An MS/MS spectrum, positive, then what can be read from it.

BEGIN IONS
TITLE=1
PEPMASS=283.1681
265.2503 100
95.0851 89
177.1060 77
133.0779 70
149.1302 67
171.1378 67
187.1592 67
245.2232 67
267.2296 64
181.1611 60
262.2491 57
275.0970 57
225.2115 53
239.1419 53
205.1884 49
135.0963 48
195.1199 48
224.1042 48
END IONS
Fragments with one fitting formula: 95.0851 C7H11+. No formula scored well. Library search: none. Eluted at 2.0 min.

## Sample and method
Species: Homo sapiens
Instrument: maXis
Preparation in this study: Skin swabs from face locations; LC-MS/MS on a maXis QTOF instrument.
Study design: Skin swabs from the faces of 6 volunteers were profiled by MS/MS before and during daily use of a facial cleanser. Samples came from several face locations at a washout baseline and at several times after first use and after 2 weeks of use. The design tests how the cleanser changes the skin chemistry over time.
Time: day 14, 88 hours after use
Material: facial skin swab
Treatment: Colgate facial cleanser
Study: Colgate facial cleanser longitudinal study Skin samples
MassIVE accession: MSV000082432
